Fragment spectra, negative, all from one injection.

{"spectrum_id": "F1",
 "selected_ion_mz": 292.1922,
 "peakList": {"156.1395": [100, "C9H18NO- (C8H8O2 lost)"], "200.1298": [4, "C10H18NO3- (C7H8 lost)"], "220.1467": 5, "221.1548": [8, "C14H21O2- (C3H5NO lost)"], "236.1055": 7}}
-> Likely Nonivamide, CCCCCCCCC(=O)NCc1ccc(O)c(OC)c1 (C17H27NO3, [M-H]-). (p = 0.74). CE 27.5.
Structure candidates for C17H27NO3 [M-H]-, most likely first: Nonivamide, CCCCCCCCC(=O)NCc1ccc(O)c(OC)c1 (74%); Nordihydrocapsaicin, COc1cc(CNC(=O)CCCCCC(C)C)ccc1O (16%); something else (10%)

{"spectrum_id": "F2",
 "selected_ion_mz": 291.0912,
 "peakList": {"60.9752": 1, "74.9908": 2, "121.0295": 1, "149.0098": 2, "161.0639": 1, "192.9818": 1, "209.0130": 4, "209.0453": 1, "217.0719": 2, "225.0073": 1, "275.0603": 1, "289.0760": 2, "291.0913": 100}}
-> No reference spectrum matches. Candidate ion formulas, none certain: C12H19O6S- 0.73. Assuming C12H19O6S-: peaks explained: 275.0603 C11H15O6S-, 217.0719 C9H13O6-, 209.0453 C10H9O5-, 209.0130 C6H9O6S-, 192.9818 C5H5O6S-, 161.0639 C7H13O2S-, 149.0098 C4H5O6-, 121.0295 C7H5O2-, 74.9908 C2H3OS-, 60.9752 CHOS-. CE 27.5.

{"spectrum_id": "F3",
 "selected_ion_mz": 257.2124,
 "peakList": {"74.0248": 1, "113.0973": [2, "C7H13O- (C8H16O2 lost)"], "125.0972": [1, "C8H13O- (C7H16O2 lost)"], "127.1130": [2, "C8H15O- (C7H14O2 lost)"], "141.1289": [1, "C9H17O- (C6H12O2 lost)"], "195.1748": 1, "211.2069": [3, "C14H27O- (CH2O2 lost)"], "219.8446": 2, "221.8425": 4, "239.1655": 1, "239.2016": [2, "C15H27O2- (H2O lost)"], "255.1964": 1, "257.2125": [100, "C15H29O3- (precursor)"]}}
-> The ion is C15H29O3-. (p = 0.97). CE 27.5.

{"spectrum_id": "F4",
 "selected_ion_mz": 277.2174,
 "peakList": {"59.0139": [8, "C2H3O2-"], "71.0138": [1, "C3H3O2-"], "78.9591": 1, "79.9574": 1, "121.0298": [1, "C7H5O2- (C11H24 lost)"], "127.0766": [1, "C7H11O2- (C11H18 lost)"], "152.9177": 1, "194.9278": 2, "205.1602": [2, "C14H21O- (C4H8O lost)"], "233.1908": [1, "C16H25O- (C2H4O lost)"], "259.2066": [1, "C18H27O- (H2O lost)"], "277.2171": [100, "C18H29O2- (precursor)"]}}
-> Ion C18H29O2-, likely [M-H]- of C18H30O2; structure open. (p = 0.95). CE 27.5.

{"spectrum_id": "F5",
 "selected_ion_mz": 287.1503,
 "peakList": {"57.0345": [16, "C3H5O-"], "83.0503": [9, "C5H7O-"], "95.0504": [10, "C6H7O- (C8H16O5 lost)"], "97.0660": [42, "C6H9O- (C8H14O5 lost)"], "99.0816": [9, "C6H11O- (C8H12O5 lost)"], "111.0817": [47, "C7H11O- (C7H12O5 lost)"], "113.0976": [5, "C7H13O- (C7H10O5 lost)"], "115.0765": [8, "C6H11O2- (C8H12O4 lost)"], "125.0972": [4, "C8H13O- (C6H10O5 lost)"], "135.0456": [6, "C8H7O2- (C6H16O4 lost)"], "145.0873": [7, "C7H13O3- (C7H10O3 lost)"], "151.0039": 4, "159.0667": [19, "C7H11O4- (C7H12O2 lost)"], "173.0820": [38, "C8H13O4- (C6H10O2 lost)"], "181.1599": [18, "C12H21O- (C2H2O5 lost)"], "207.1755": 100, "225.1499": [44, "C13H21O3- (CH2O3 lost)"], "225.1844": 10, "243.1603": [17, "C13H23O4- (CO2 lost)"], "243.1962": 5, "251.1655": 88, "252.1681": 4, "269.1396": [59, "C14H21O5- (H2O lost)"], "269.1757": 73, "270.1783": 4, "287.1506": [97, "C14H23O6- (precursor)"]}}
-> Ion C14H23O6-, likely [M-H]- of C14H24O6; structure open. (p = 0.83). CE 27.5.

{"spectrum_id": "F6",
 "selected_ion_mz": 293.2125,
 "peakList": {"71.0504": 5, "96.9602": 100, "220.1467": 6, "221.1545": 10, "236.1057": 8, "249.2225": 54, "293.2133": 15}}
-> The ion is C18H29O3-. CE 27.5.

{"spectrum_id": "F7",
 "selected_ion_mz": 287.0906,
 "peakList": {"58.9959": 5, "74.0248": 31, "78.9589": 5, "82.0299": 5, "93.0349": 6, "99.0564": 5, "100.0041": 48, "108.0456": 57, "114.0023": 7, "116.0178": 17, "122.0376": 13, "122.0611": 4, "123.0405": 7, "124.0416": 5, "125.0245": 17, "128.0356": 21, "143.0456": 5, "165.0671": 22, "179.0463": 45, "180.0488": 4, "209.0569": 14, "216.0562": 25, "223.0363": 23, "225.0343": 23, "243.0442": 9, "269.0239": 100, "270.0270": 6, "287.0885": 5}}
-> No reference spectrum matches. Formula: undetermined. By mass alone: 128.0356 C5H6NO3-, 125.0245 C6H5O3-, 108.0456 C6H6NO-, 100.0041 C3H2NO3-, 93.0349 C6H5O-, 74.0248 C2H4NO2-. CE 27.5.

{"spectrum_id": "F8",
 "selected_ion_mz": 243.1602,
 "peakList": {"181.1600": [48, "C12H21O- (CH2O3 lost)"], "225.1498": [68, "C13H21O3- (H2O lost)"], "226.1531": 3, "243.1603": [100, "C13H23O4- (precursor)"]}}
-> [M-H]- of C13H24O4; probably Brassylic acid, O=C(O)CCCCCCCCCCCC(=O)O or a near isomer. (p = 0.86). CE 27.5.
Structure candidates for C13H24O4 [M-H]-, most likely first: Brassylic acid, O=C(O)CCCCCCCCCCCC(=O)O (86%); something else (14%)

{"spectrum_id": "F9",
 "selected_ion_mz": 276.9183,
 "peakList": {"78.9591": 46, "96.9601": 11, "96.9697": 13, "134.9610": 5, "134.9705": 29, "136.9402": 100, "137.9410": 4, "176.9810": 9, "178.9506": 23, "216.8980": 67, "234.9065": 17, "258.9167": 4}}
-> Reads as inorganic or metal-containing ion. (p = 0.80). CE 27.5.

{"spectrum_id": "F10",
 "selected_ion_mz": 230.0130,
 "peakList": {"73.0117": [6, "C3H5S- (C5H3NO5 lost)"], "82.0301": [6, "C4H4NO- (C4H4O4S lost)"], "96.0456": [31, "C5H6NO- (C3H2O4S lost)"], "98.9913": [5, "C4H3OS- (C4H5NO4 lost)"], "108.0457": [33, "C6H6NO- (C2H2O4S lost)"], "114.0021": [89, "C4H4NOS- (C4H4O4 lost)"], "142.0334": [100, "C6H8NOS- (C2O4 lost)"], "151.0401": [10, "C8H7O3- (HNO2S lost)"], "186.0232": [36, "C7H8NO3S- (CO2 lost)"], "230.0128": [79, "C8H8NO5S- (precursor)"]}}
-> Tentatively O=C(O)C1CSC2(C(=O)O)CCC(=O)N12 (C8H9NO5S, [M-H]-). (p = 0.54). CE 27.5.
Structure candidates for C8H9NO5S [M-H]-, most likely first: O=C(O)C1CSC2(C(=O)O)CCC(=O)N12 (54%); something else (46%)

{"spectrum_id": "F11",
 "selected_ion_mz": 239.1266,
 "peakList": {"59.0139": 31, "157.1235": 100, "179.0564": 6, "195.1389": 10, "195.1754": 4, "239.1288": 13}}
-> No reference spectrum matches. Formula: undetermined. By mass alone: 157.1235 C9H17O2-, 59.0139 C2H3O2-. CE 27.5.

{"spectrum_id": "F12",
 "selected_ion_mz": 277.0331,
 "peakList": {"78.9591": [46, "O3P- (C6H14O7 lost)"], "96.9697": [100, "H2O4P- (C6H12O6 lost)"]}}
-> Ion formula probably C6H14O10P-. (p = 0.78). CE 27.5.
Structure candidates, most likely first: Xylitol 5-phosphate, O=P(O)(O)OCC(O)C(O)C(O)CO as [M+HCOO]- (21%); O=P(O)(O)OC(O)C(O)C(O)C(O)C(O)CO as [M-H]- (5%); something else (74%)

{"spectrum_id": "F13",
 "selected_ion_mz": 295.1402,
 "peakList": {"59.0139": [100, "C2H3O2-"]}}
-> Ion C12H23O8-, likely [M+CH3COO]- of C10H20O6; structure open. (p = 0.87). CE 27.5.

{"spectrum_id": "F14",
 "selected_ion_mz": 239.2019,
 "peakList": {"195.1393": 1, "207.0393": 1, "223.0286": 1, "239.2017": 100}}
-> Ion formula probably C15H27O2-. CE 27.5.

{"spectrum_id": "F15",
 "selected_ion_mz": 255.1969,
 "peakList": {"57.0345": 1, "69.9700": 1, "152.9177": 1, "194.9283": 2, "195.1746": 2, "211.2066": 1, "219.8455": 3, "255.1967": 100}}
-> Ion formula probably C15H27O3-. CE 27.5.

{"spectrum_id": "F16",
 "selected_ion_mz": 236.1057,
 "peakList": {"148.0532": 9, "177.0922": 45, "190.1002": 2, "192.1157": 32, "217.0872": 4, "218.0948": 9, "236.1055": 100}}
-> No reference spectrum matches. Formula: undetermined. Losses from the precursor: H2O to 218.0948, CO2 to 192.1157. CE 27.5.

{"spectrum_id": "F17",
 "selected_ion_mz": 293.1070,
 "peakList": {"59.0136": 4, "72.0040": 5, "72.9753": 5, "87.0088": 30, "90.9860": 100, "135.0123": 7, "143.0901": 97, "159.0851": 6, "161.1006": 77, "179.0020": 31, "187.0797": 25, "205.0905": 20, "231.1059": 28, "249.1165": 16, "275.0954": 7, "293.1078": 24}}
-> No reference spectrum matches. Candidate ion formulas, none certain: C12H21O6S- 0.76. If right, neutral C12H22O6S, [M-H]-. Assuming C12H21O6S-: peaks explained: 249.1165 C11H21O4S-, 231.1059 C11H19O3S-, 205.0905 C9H17O3S-, 187.0797 C9H15O2S-, 179.0020 C5H7O5S-, 161.1006 C8H17OS-, 159.0851 C8H15OS-, 143.0901 C8H15S-, 135.0123 C4H7O3S-, 90.9860 C2H3O2S-, 87.0088 C3H3O3-, 72.9753 C2HOS-, 59.0136 C2H3O2-. Losses from the precursor: CO2 to 249.1165. CE 27.5.

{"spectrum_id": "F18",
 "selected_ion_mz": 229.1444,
 "peakList": {"167.1443": [39, "C11H19O- (CH2O3 lost)"], "211.1341": [58, "C12H19O3- (H2O lost)"], "212.1381": 2, "229.1445": [100, "C12H21O4- (precursor)"]}}
-> [M-H]- of C12H22O4; a weak lead is Dodecanedioic acid, O=C(O)CCCCCCCCCCC(=O)O or something close to it. Class: Fatty Acyls. (p = 0.56). CE 27.5.
Structure candidates for C12H22O4 [M-H]-, most likely first: Dodecanedioic acid, O=C(O)CCCCCCCCCCC(=O)O (56%); something else (44%)

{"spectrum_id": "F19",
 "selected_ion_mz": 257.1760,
 "peakList": {"195.1755": [54, "C13H23O- (CH2O3 lost)"], "196.1795": 2, "239.1653": [60, "C14H23O3- (H2O lost)"], "240.1687": 3, "257.1759": [100, "C14H25O4- (precursor)"]}}
-> [M-H]- of C14H26O4; a weak lead is Tetradecanedioic acid, O=C(O)CCCCCCCCCCCCC(=O)O or something close to it. (p = 0.65). CE 27.5.
Structure candidates for C14H26O4 [M-H]-, most likely first: Tetradecanedioic acid, O=C(O)CCCCCCCCCCCCC(=O)O (65%); 3,8-dimethyldodecanedioic acid, CC(CCCCC(C)CC(=O)O)CCCC(=O)O (4%); something else (31%)

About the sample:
Source given for the study: Ilex latifolia
Acquired on: Q Exactive
Project: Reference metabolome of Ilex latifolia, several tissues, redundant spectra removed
